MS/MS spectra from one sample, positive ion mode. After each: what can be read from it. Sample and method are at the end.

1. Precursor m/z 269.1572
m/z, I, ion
269.157, 100, C15H25O2S+ precursor
107.086, 80, C8H11+
149.133, 66, C11H17+
201.164, 66, C15H21+ (loss of H4O2S)
121.101, 65, C9H13+
159.117, 64, C12H15+
133.101, 48, C10H13+
147.117, 46, C11H15+
93.070, 38, C7H9+
109.101, 38, C8H13+
137.096, 37, C9H13O+
95.086, 36, C7H11+
145.101, 32, C11H13+
189.127, 31, C13H17O+ (loss of C2H8OS)
119.086, 31, C9H11+
173.132, 29, C13H17+ (loss of C2H8O2S)
135.117, 27, C10H15+
105.070, 26, C8H9+
81.070, 25, C6H9+
177.164, 24, C13H21+ (loss of C2H4O2S)
251.145, 24, 
151.112, 23, C10H15O+
189.164, 22, C14H21+ (loss of CH4O2S)
161.132, 22, C12H17+
123.080, 18, C8H11O+
219.174, 18, C15H23O+ (loss of H2OS)
123.117, 18, C9H15+
202.172, 17, C15H22+•
Which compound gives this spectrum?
Best ion formula, uncertain: C15H25O2S+. Estimated probability 0.88. Retention time: 8.9 min.

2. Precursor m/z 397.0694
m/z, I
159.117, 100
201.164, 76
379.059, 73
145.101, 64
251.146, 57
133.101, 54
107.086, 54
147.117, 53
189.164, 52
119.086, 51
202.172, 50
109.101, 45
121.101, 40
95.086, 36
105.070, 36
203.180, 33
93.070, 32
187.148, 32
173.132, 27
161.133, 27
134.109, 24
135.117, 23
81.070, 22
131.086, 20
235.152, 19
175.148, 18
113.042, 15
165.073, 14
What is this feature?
Losses from the precursor: H2O to 379.059. By mass alone: 173.132 C13H17+, 161.133 C12H17+, 159.117 C12H15+, 147.117 C11H15+, 145.101 C11H13+, 135.117 C10H15+, 133.101 C10H13+, 131.086 C10H11+, 121.101 C9H13+, 119.086 C9H11+, 109.101 C8H13+, 107.086 C8H11+, 105.070 C8H9+, 95.086 C7H11+, 93.070 C7H9+, 81.070 C6H9+. Tentative formulas, best first: C16H22BrN4OS+ (score 0.30, explains 90%). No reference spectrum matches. Retention time: 8.9 min.

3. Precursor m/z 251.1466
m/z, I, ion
179.089, 100, C11H15S+ (loss of C4H8O)
159.117, 93, C12H15+ (loss of C3H8OS)
251.146, 75, C15H23OS+ precursor
201.164, 72, C15H21+ (loss of H2OS)
173.133, 55, C13H17+ (loss of C2H6OS)
145.101, 38, C11H13+
233.154, 38, 
192.110, 37, 
147.117, 30, C11H15+
133.101, 26, C10H13+
191.143, 24, C13H19O+ (loss of C2H4S)
107.086, 24, C8H11+
119.086, 23, C9H11+
202.172, 23, C15H22+•
131.086, 20, C10H11+
187.148, 20, C14H19+ (loss of CH4OS)
95.086, 20, C7H11+
121.101, 20, C9H13+
105.070, 19, C8H9+
149.096, 19, C10H13O+
83.049, 18, C5H7O+
109.101, 17, C8H13+
157.101, 16, C12H13+ (loss of C3H10OS)
191.107, 16, 
215.143, 16, C15H19O+ (loss of H4S)
123.081, 16, C8H11O+
109.065, 16, C7H9O+
175.112, 16, C12H15O+ (loss of C3H8S)
What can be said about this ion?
Best ion formula, uncertain: C15H23OS+. Another ion of the same compound would help confirm this. Estimated probability 0.85. Retention time: 8.9 min.

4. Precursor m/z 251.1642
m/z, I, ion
159.117, 100, C12H15+ (loss of C3H8O3)
201.164, 74, 
251.164, 73, C15H23O3+ precursor
192.110, 62, 
173.133, 61, C13H17+ (loss of C2H6O3)
233.154, 57, C15H21O2+ (loss of H2O)
179.089, 53, 
145.101, 53, C11H13+
133.101, 39, C10H13+
147.117, 37, C11H15+
119.086, 34, C9H11+
107.086, 32, C8H11+
191.143, 30, C13H19O+ (loss of C2H4O2)
105.070, 29, C8H9+
175.112, 27, C12H15O+ (loss of C3H8O2)
121.101, 26, C9H13+
187.148, 26, C14H19+ (loss of CH2O2 + H2O)
215.143, 25, C15H19O+ (loss of 2 H2O)
191.107, 25, C12H15O2+ (loss of C3H8O)
131.086, 25, C10H11+
149.096, 25, C10H13O+
95.086, 24, C7H11+
83.049, 24, C5H7O+
109.101, 23, C8H13+
81.070, 22, C6H9+
93.070, 21, C7H9+
99.044, 21, C5H7O2+
123.080, 21, C8H11O+
Annotation?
Ion C15H23O3+, likely [M+H]+ of C15H22O3; structure open. Estimated probability 0.84. Retention time: 9.0 min.

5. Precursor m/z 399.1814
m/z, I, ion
327.160, 100, C20H23O4+ (loss of C3H4O2)
277.178, 99, 
399.181, 14, C23H27O6+ precursor
381.075, 6, 
149.133, 4, C11H17+
253.162, 4, 
203.179, 4, 
105.037, 3, 
107.086, 3, 
147.117, 2, 
121.101, 2, 
135.117, 2, 
133.101, 2, 
95.086, 1, 
109.101, 1, 
93.070, 1, 
119.086, 1, 
161.133, 1, 
Identity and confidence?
Best ion formula, uncertain: C23H27O6+. May be an in-source fragment. Estimated probability 0.53. Retention time: 9.0 min.

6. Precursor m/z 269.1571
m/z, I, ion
149.133, 100, C11H17+
107.086, 73, C8H11+
237.168, 52, 
121.101, 45, C9H13+
159.117, 44, C12H15+
201.164, 42, C15H21+ (loss of H4O2S)
269.156, 38, C15H25O2S+ precursor
177.164, 32, C13H21+ (loss of C2H4O2S)
95.086, 29, C7H11+
93.070, 28, C7H9+
123.080, 27, C8H11O+
147.117, 23, C11H15+
220.182, 22, C15H24O+•
135.117, 22, C10H15+
96.081, 21, 
173.133, 20, C13H17+ (loss of C2H8O2S)
81.070, 20, C6H9+
114.091, 17, 
193.159, 17, C13H21O+ (loss of C2H4OS)
137.133, 17, C10H17+
165.127, 17, C11H17O+
119.086, 17, C9H11+
137.096, 15, C9H13O+
133.101, 15, C10H13+
109.101, 15, C8H13+
126.091, 14, 
124.084, 14, 
251.146, 14, 
Annotation?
Best ion formula, uncertain: C15H25O2S+. This scan alone may not settle the call. Estimated probability 0.87. Retention time: 9.0 min.

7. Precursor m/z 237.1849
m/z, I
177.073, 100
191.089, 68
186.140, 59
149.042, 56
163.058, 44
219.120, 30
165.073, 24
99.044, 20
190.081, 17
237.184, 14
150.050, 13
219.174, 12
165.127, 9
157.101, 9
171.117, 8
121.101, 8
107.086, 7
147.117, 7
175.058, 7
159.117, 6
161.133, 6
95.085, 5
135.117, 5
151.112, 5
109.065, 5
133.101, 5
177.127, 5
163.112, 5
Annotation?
Ion C15H25O2+, likely [M+H]+ of C15H24O2; structure open. Some main peaks are unassigned, so the spectrum may be mixed. Retention time: 9.0 min.

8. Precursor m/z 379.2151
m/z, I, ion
105.001, 100, C3H5O2S+
97.101, 59, C7H13+
111.117, 38, C8H15+
177.022, 35, C6H9O4S+
195.032, 29, C6H11O5S+
83.086, 24, C6H11+
157.101, 18, C12H13+
99.080, 18, C6H11O+
175.112, 14, C12H15O+
105.070, 14, C8H9+
159.117, 14, C12H15+
95.086, 12, C7H11+
145.101, 11, C11H13+
107.086, 10, C8H11+
109.101, 9, C8H13+
147.117, 9, C11H15+
133.101, 9, C10H13+
119.086, 9, C9H11+
233.154, 8, C15H21O2+
131.086, 8, C10H11+
81.070, 8, C6H9+
127.075, 7, C7H11O2+
93.070, 7, C7H9+
361.203, 7, 
85.101, 7, C6H13+
173.133, 7, C13H17+
215.143, 7, C15H19O+
183.175, 6, C12H23O+
What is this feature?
Ion C18H35O6S+, likely [M+H]+ of C18H34O6S; structure open. Estimated probability 0.75. Retention time: 9.0 min.

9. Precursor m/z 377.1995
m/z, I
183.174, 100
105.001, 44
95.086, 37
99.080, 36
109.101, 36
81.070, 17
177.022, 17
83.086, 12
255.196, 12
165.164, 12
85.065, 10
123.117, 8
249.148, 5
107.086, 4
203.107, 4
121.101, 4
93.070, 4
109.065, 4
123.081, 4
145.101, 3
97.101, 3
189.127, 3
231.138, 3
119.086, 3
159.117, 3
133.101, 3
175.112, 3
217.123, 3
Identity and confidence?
By mass alone: 165.164 C12H21+, 123.117 C9H15+, 109.101 C8H13+, 99.080 C6H11O+, 95.086 C7H11+, 85.065 C5H9O+, 83.086 C6H11+, 81.070 C6H9+. Tentative formulas, best first: C18H33O6S+ (score 0.40, explains 100%). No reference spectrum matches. Retention time: 9.0 min.

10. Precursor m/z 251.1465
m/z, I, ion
201.164, 100, C15H21+ (loss of H2OS)
173.133, 74, C13H17+ (loss of C2H6OS)
159.117, 59, C12H15+ (loss of C3H8OS)
202.172, 32, C15H22+•
145.101, 31, C11H13+
133.101, 30, C10H13+
187.148, 27, C14H19+ (loss of CH4OS)
251.146, 24, C15H23OS+ precursor
189.164, 17, C14H21+ (loss of CH2OS)
147.117, 16, C11H15+
179.089, 16, C11H15S+ (loss of C4H8O)
192.110, 15, 
119.086, 14, C9H11+
131.086, 13, C10H11+
203.179, 11, C15H23+ (loss of OS)
161.133, 10, C12H17+ (loss of C3H6OS)
172.125, 10, 
233.154, 9, 
105.070, 9, C8H9+
193.122, 8, 
107.086, 7, C8H11+
188.156, 7, 
95.086, 7, C7H11+
157.101, 7, C12H13+ (loss of C3H10OS)
121.101, 7, C9H13+
87.026, 7, C4H7S+
81.070, 6, C6H9+
191.106, 6, 
Best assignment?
Best ion formula, uncertain: C15H23OS+. Estimated probability 0.66. Retention time: 9.1 min.

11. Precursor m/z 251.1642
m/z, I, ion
201.164, 100, 
159.117, 60, C12H15+ (loss of C3H8O3)
173.132, 45, C13H17+ (loss of C2H6O3)
133.101, 25, C10H13+
145.101, 22, C11H13+
187.148, 19, C14H19+ (loss of CH2O2 + H2O)
202.171, 17, 
189.164, 15, C14H21+ (loss of CH2O3)
131.085, 12, C10H11+
179.089, 10, 
147.117, 9, C11H15+
119.085, 9, C9H11+
161.132, 8, C12H17+ (loss of C3H6O3)
203.179, 7, 
172.125, 7, 
87.026, 6, 
188.156, 6, 
105.070, 5, C8H9+
186.140, 5, 
121.101, 4, C9H13+
107.085, 4, C8H11+
95.085, 4, C7H11+
157.101, 4, C12H13+ (loss of C3H10O3)
81.070, 4, 
171.117, 3, 
233.153, 3, 
158.109, 2, 
117.070, 2, 
Which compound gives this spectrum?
The ion is C15H23O3+. Estimated probability 1.00. Retention time: 9.1 min.

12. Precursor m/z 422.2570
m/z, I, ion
183.174, 100, C12H23O+
113.096, 25, C7H13O+
105.001, 18, C3H5O2S+
85.101, 16, C6H13+
177.022, 15, C6H9O4S+
377.199, 8, C18H33O6S+ (loss of C2H7N)
255.196, 4, C15H27O3+
95.086, 3, 
251.184, 2, 
250.180, 2, 
137.096, 1, 
109.101, 1, 
119.049, 1, 
195.032, 1, 
81.070, 1, 
What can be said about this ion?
Best ion formula, uncertain: C20H40NO6S+. Another ion of the same compound would help confirm this. Estimated probability 0.66. Retention time: 9.1 min.

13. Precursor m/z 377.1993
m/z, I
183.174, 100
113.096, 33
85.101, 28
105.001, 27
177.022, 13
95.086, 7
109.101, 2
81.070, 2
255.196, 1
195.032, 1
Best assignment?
By mass alone: 113.096 C7H13O+, 95.086 C7H11+, 85.101 C6H13+. Tentative formulas, best first: C18H33O6S+ (score 0.41, explains 100%). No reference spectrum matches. Retention time: 9.2 min.

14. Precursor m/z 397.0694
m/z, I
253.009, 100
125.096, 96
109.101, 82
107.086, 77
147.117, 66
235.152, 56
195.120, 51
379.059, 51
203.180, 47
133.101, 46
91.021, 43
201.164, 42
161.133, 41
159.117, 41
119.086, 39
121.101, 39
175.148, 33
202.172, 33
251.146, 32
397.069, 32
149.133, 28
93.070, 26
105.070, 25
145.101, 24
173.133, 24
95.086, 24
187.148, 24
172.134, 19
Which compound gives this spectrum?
Losses from the precursor: H2O to 379.059. Tentative formulas, best first: C16H22BrN4OS+ (score 0.56, explains 86%); C16H17N2O8S+ (score 0.08, explains 68%). The first would be C16H21BrN4OS as [M+H]+. Under C16H22BrN4OS+: peaks explained: 379.059 C16H20BrN4S+, 253.009 C9H10BrN4+, 195.120 C12H19S+, 187.148 C14H19+, 175.148 C13H19+, 173.133 C13H17+, 161.133 C12H17+, 159.117 C12H15+, 149.133 C11H17+, 147.117 C11H15+, 145.101 C11H13+, 133.101 C10H13+, 125.096 C8H13O+, 121.101 C9H13+, 119.086 C9H11+, 109.101 C8H13+, 107.086 C8H11+, 105.070 C8H9+, 95.086 C7H11+, 93.070 C7H9+, 91.021 C3H7OS+. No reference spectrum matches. Retention time: 9.2 min.

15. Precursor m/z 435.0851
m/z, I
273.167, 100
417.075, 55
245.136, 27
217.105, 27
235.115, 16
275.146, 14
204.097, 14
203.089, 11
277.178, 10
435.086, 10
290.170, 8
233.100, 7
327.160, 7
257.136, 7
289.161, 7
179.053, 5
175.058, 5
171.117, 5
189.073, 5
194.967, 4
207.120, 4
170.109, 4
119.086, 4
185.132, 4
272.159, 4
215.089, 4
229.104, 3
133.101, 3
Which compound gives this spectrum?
Losses from the precursor: H2O to 417.075. By mass alone: 171.117 C13H15+. No formula scored well. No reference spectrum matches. Retention time: 9.2 min.

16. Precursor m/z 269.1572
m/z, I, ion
201.164, 100, C15H21+ (loss of H4O2S)
173.133, 40, C13H17+ (loss of C2H8O2S)
159.117, 34, C12H15+
251.146, 27, C15H23OS+ (loss of H2O)
147.117, 27, C11H15+
161.133, 25, C12H17+
269.156, 25, C15H25O2S+ precursor
145.101, 24, C11H13+
121.101, 20, C9H13+
107.086, 20, C8H11+
189.128, 18, C13H17O+ (loss of C2H8OS)
95.086, 18, C7H11+
202.172, 17, C15H22+•
119.086, 16, C9H11+
113.096, 16, C7H13O+
133.101, 14, C10H13+
85.101, 13, C6H13+
93.070, 13, C7H9+
105.070, 12, C8H9+
109.101, 12, C8H13+
175.148, 12, C13H19+ (loss of C2H6O2S)
131.086, 11, C10H11+
81.070, 10, C6H9+
149.133, 9, C11H17+
219.174, 9, C15H23O+ (loss of H2OS)
171.117, 8, C13H15+ (loss of C2H10O2S)
123.080, 8, C8H11O+
135.117, 7, C10H15+
Annotation?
Best ion formula, uncertain: C15H25O2S+. Estimated probability 0.88. Retention time: 9.2 min.

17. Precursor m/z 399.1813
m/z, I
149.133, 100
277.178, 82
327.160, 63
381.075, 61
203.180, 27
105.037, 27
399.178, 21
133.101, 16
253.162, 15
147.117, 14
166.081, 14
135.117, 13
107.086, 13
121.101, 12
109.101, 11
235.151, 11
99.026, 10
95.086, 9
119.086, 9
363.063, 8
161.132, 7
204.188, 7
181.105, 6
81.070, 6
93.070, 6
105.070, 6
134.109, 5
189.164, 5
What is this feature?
By mass alone: 161.132 C12H17+, 149.133 C11H17+, 147.117 C11H15+, 135.117 C10H15+, 133.101 C10H13+, 121.101 C9H13+, 119.086 C9H11+, 109.101 C8H13+, 107.086 C8H11+, 105.070 C8H9+, 95.086 C7H11+, 93.070 C7H9+, 81.070 C6H9+. No formula scored well. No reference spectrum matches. Retention time: 9.2 min.

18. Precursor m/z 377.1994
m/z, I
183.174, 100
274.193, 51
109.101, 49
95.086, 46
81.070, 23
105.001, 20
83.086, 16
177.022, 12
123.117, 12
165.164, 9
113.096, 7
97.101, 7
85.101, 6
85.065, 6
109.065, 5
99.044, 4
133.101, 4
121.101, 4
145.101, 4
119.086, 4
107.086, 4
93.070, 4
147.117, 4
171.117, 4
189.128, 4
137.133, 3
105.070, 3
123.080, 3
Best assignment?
By mass alone: 165.164 C12H21+, 123.117 C9H15+, 113.096 C7H13O+, 109.101 C8H13+, 97.101 C7H13+, 95.086 C7H11+, 85.101 C6H13+, 85.065 C5H9O+, 83.086 C6H11+, 81.070 C6H9+. Tentative formulas, best first: C18H33O6S+ (score 0.32, explains 100%); C20H30N2O3P+ (score 0.11, explains 94%). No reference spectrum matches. Retention time: 9.3 min.

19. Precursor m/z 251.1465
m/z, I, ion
251.145, 100, C15H23OS+ precursor
201.164, 68, C15H21+ (loss of H2OS)
173.133, 49, C13H17+ (loss of C2H6OS)
145.101, 49, C11H13+
159.117, 47, C12H15+ (loss of C3H8OS)
107.086, 44, C8H11+
119.086, 27, C9H11+
133.101, 24, C10H13+
95.086, 23, C7H11+
105.070, 21, C8H9+
131.086, 20, C10H11+
233.153, 20, 
121.101, 17, C9H13+
93.070, 16, C7H9+
109.101, 16, C8H13+
147.117, 15, C11H15+
202.172, 15, C15H22+•
191.143, 13, C13H19O+ (loss of C2H4S)
191.089, 12, C12H15S+ (loss of C3H8O)
81.070, 12, C6H9+
187.148, 12, C14H19+ (loss of CH4OS)
175.148, 12, C13H19+ (loss of C2H4OS)
139.058, 11, C8H11S+
109.065, 11, C7H9O+
157.101, 10, C12H13+ (loss of C3H10OS)
205.105, 10, C13H17S+ (loss of C2H6O)
175.112, 10, C12H15O+ (loss of C3H8S)
179.089, 9, C11H15S+ (loss of C4H8O)
Annotation?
Best ion formula, uncertain: C15H23OS+. This scan alone may not settle the call. Estimated probability 0.85. Retention time: 9.3 min.

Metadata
Source given for the study: environmental samples
Mass spectrometer: Q Exactive
Study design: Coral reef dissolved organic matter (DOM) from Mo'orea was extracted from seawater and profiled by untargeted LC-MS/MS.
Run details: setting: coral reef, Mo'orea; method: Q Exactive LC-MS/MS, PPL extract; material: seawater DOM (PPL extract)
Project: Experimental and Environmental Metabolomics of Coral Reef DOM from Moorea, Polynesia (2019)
